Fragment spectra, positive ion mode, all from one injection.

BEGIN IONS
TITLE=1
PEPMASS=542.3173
86.097 6 C5H12N+
104.106 8 C5H14NO+
146.980 76 C2H5NaO4P+
184.071 100
240.097 7
337.271 61
338.274 15
483.244 54 C23H41NaO7P+ loss of C3H9N
484.247 13
542.317 21
END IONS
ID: Tentative composition C26H50NNaO7P+. Confidence 0.87. Eluted at 6.7 min.

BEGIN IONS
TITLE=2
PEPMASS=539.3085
86.096 9 C5H12N+
104.106 12 C5H14NO+
146.980 100
184.071 90 C5H15NO4P+
240.097 15 C8H19NO5P+
337.271 91
338.273 16
483.244 78 C20H40N2O9P+ loss of C4H8
484.247 12
539.308 10 C24H48N2O9P+ precursor
END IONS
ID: Tentative composition C24H48N2O9P+. Another ion of the same compound would help confirm this. Confidence 0.56. Eluted at 6.7 min.

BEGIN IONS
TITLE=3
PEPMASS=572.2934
95.085 10 C7H11+
121.099 10 C9H13+
133.102 9 C10H13+
155.005 11
184.071 67 C5H15NO4P+
185.074 12
313.273 49 C19H37O3+
314.279 8
387.287 100 C25H39O3+ loss of C3H8NO6P
388.289 35
END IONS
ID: Tentatively the lipid LPS 22:5 (C28H46NO9P, [M+H]+). Confidence 0.50. Eluted at 6.8 min.

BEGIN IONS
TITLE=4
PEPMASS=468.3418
86.097 14 C5H12N+
104.107 86 C5H14NO+
105.109 7
124.999 38 C2H6O4P+
181.024 16 C5H10O5P+
184.072 100 C5H15NO4P+
185.073 9
240.098 18
466.326 48
468.340 38 C23H51NO6P+ precursor
END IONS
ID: Tentatively the lipid LPC O-15:0 (C23H50NO6P, [M+H]+). Confidence 0.61. Eluted at 6.9 min.

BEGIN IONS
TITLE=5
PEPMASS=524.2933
121.101 7 C9H13+
135.117 8 C10H15+
149.131 7 C11H17+
184.071 61 C5H15NO4P+
185.074 12
339.287 100 C21H39O3+ loss of C3H8NO6P
340.291 21
356.288 9
363.288 7 C23H39O3+ loss of CH8NO6P
387.288 53
END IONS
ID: Ion C24H47NO9P+, likely [M+H]+ of C24H46NO9P; structure open. Class: Glycerophospholipids. Confidence 0.89. Eluted at 6.9 min.

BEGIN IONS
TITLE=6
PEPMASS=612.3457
109.098 4
121.099 4 C9H13+
158.081 6 C7H12NO3+
176.090 8 C7H14NO4+
220.033 13
274.064 4
337.275 7 C21H37O3+
339.286 100 C21H39O3+
340.289 27
341.291 6
END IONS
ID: Tentative composition C28H55NO11P+. Confidence 0.50. Eluted at 7.0 min.

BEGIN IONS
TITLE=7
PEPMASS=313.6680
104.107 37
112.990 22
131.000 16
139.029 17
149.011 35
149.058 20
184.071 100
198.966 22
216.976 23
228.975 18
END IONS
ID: Small ions: 104.107 C5H14NO+. Commonly read as 104.107 (choline), though other structures fit. No formula scored well. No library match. Eluted at 7.0 min.

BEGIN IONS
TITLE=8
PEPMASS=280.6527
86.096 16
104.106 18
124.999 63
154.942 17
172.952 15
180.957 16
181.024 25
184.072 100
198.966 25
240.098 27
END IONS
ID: No formula scored well. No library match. Eluted at 7.1 min.

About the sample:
Source given for the study: food metagenome
Mass spectrometer: maXis
Study design: A diverse collection of food and beverage samples (fruit, vegetables, meat, fish, dairy, tea, coffee) was profiled by LC-MS for the Global FoodOmics project. The data support a Qemistree molecular-family analysis of food chemistry rather than a controlled comparison.
Run details: material: Chuck_roast_raw
Data set: Qemistree Food data set with inputs
Keywords: food, metabolome, Global FoodOmics
MassIVE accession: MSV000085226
